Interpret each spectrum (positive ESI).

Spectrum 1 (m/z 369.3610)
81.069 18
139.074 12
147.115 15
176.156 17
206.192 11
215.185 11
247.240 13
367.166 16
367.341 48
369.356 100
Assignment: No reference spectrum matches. No confident formula. Observed at 7.8 min.

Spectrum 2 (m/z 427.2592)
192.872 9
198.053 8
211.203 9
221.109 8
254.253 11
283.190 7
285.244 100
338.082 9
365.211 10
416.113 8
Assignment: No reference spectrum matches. Ranked ion formulas (unconfirmed): C25H35N2O4+ (47% of fragment height). Observed at 5.3 min.

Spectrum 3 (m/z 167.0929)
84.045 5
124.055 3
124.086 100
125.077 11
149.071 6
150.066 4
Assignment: Best ion formula, uncertain: C7H11N4O+. This scan alone may not settle the call. Estimated probability 0.64. Observed at 8.6 min.
Assigned peaks: 150.066 C7H8N3O+ (loss of NH3) | 124.086 C6H10N3+ (loss of HNCO) | 84.045 C4H6NO+ (loss of C3H5N3)

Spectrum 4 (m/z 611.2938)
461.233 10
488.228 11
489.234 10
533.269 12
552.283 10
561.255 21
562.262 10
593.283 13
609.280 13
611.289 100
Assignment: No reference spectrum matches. No confident formula. Precursor loses H2O to 593.283. Observed at 6.7 min.

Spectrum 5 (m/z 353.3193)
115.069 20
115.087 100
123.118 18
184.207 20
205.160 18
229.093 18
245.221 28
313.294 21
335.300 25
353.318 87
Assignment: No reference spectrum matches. Ranked ion formulas (unconfirmed): C21H41N2O2+ (39% of fragment height). Fragments with one fitting formula: 115.087 C5H11N2O+. Observed at 6.7 min.

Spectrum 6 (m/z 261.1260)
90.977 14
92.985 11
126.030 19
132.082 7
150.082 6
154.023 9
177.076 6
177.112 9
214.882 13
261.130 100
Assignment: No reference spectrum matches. No confident formula. Fragments with one fitting formula: 132.082 C9H10N+. Observed at 8.9 min.

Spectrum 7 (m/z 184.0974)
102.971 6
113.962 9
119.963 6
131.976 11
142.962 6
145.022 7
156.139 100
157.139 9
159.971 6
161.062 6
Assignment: Best ion formula, uncertain: C9H14NO3+. Some main peaks are unassigned, so the spectrum may be mixed. Observed at 3.1 min.

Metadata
Organism: Homo sapiens
Instrument: impact
Method: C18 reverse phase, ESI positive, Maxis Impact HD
Clinical group: healthy
Time: day 12
Extract: ethanol-water (9:1)
Material: feces
Title: Malawi Legume Study
Tags: Stool, metabolomics
MassIVE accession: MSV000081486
